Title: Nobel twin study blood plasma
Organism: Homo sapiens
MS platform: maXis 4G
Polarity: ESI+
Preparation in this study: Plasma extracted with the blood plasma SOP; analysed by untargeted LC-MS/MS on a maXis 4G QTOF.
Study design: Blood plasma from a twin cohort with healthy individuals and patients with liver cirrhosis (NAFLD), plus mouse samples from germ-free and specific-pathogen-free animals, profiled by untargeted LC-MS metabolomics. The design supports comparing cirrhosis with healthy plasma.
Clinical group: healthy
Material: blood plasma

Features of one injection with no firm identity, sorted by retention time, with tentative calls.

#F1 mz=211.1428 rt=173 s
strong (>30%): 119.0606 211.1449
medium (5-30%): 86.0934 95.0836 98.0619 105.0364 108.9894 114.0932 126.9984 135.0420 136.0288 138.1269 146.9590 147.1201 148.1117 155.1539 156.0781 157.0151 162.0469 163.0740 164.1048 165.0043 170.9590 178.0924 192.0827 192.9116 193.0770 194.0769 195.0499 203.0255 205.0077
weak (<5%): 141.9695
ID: By mass alone: 155.1539 C9H19N2+, 148.1117 C10H14N+, 138.1269 C9H16N+. No confident formula. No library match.

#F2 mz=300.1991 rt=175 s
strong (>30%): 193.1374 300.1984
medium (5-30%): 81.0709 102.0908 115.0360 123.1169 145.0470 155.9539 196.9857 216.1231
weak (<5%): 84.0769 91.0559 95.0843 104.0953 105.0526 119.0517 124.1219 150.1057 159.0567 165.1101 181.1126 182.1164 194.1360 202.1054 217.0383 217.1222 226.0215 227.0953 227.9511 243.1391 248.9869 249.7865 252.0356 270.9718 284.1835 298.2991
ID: By mass alone: 123.1169 C9H15+, 102.0908 C5H12NO+. No confident formula. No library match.

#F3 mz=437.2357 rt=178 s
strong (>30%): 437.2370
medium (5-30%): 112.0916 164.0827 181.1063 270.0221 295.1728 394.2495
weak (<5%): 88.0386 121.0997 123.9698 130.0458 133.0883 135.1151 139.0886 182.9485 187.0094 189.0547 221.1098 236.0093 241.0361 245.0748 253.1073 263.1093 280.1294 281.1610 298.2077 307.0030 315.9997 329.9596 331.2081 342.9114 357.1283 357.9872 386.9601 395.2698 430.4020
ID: Tentative composition C18H38NaO10+. Another ion of the same compound would help confirm this.

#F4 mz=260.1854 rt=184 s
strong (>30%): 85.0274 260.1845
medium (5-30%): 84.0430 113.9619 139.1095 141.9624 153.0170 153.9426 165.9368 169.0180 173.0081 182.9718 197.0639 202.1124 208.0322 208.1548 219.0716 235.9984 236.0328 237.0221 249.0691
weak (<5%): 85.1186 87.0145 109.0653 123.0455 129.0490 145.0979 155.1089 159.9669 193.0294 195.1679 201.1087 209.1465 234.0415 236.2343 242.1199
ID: Tentative composition C13H26NO4+.

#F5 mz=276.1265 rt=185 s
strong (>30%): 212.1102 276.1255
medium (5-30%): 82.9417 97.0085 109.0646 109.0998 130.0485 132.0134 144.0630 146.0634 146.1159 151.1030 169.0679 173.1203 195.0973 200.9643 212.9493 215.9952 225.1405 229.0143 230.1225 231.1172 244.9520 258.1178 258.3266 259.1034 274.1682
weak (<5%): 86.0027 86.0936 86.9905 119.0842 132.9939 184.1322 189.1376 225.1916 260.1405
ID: Tentative composition C12H22NO4S+. A better scan would help confirm this.

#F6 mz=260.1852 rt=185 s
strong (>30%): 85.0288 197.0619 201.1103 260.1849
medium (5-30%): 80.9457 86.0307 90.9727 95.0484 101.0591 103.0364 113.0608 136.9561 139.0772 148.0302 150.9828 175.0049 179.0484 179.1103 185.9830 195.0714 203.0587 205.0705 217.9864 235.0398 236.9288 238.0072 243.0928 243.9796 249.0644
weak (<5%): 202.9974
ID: Tentative composition C13H26NO4+.

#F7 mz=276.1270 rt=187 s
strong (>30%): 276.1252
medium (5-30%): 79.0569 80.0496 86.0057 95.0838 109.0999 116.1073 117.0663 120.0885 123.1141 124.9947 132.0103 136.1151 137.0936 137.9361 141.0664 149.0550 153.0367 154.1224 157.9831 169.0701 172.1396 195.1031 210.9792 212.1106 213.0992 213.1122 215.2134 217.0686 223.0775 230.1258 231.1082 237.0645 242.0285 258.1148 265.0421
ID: Tentative composition C12H22NO4S+. A better scan would help confirm this.

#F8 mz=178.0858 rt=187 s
strong (>30%): 132.0801 [C9H10N+ (loss of CH2O2)]
medium (5-30%): 77.9046 119.0473 129.0538 133.0830 135.9872 147.0546 149.0105 154.8947 160.9674 171.0308 176.0606
weak (<5%): 130.0575
ID: Ion C10H12NO2+, likely [M+H]+ of C10H11NO2; structure open.

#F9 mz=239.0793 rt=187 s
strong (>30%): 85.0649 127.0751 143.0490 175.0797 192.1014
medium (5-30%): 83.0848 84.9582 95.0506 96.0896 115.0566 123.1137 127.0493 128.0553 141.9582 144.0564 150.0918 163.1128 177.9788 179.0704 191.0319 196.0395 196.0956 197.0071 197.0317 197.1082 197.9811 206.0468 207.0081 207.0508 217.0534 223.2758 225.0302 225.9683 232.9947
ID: Mass differences fit C3H6 to 197.0317. By mass alone: 127.0751 C7H11O2+, 85.0649 C5H9O+, 83.0848 C6H11+. No confident formula. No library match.

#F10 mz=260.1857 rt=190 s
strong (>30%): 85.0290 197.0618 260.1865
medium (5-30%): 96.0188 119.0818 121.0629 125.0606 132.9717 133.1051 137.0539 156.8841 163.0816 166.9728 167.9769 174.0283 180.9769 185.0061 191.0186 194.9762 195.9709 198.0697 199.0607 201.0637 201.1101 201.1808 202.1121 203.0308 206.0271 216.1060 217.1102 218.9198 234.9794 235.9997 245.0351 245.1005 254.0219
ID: Tentative composition C13H26NO4+. Much of the strong signal is not assigned to this ion.

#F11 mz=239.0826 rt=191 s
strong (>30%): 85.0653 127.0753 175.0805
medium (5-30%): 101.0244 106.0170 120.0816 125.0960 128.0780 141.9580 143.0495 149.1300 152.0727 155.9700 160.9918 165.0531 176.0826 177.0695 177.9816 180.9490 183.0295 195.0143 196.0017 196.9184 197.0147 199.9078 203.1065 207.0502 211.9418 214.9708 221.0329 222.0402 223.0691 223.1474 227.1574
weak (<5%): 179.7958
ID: By mass alone: 127.0753 C7H11O2+, 125.0960 C8H13O+. No confident formula. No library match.

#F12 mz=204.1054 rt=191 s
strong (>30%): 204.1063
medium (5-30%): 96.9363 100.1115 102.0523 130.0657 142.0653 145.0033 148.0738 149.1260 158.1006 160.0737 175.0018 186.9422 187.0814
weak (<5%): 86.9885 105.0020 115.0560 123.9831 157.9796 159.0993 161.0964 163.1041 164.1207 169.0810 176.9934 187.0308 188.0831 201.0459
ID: Mass differences fit CH2O2 to 158.1006. By mass alone: 100.1115 C6H14N+. No confident formula. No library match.

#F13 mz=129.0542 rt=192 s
strong (>30%): 101.0590 [C5H9O2+ (loss of CO)] 129.0546 [C6H9O3+ precursor]
medium (5-30%): 84.9958 86.0639 89.9619 113.0215 115.0524 126.0254 127.0320
ID: Ion C6H9O3+, likely [M+H]+ of C6H8O3; structure open.

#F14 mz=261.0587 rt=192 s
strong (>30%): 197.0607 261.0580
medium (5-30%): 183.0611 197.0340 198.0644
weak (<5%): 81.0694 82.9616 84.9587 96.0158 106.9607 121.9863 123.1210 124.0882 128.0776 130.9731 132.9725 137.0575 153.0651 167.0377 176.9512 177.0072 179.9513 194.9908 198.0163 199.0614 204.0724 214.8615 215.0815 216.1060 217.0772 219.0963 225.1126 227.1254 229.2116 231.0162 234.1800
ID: By mass alone: 153.0651 C7H9N2O2+, 81.0694 C6H9+. No confident formula. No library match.

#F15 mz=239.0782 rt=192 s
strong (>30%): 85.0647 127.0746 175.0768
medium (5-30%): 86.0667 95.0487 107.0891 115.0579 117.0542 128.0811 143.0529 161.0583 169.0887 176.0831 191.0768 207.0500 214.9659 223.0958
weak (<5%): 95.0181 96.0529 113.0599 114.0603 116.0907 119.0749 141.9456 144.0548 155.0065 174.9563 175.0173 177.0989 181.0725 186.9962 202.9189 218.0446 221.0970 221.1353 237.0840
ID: By mass alone: 128.0811 C5H10N3O+, 127.0746 C7H11O2+, 117.0542 C5H9O3+, 95.0487 C6H7O+, 85.0647 C5H9O+. No confident formula. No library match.
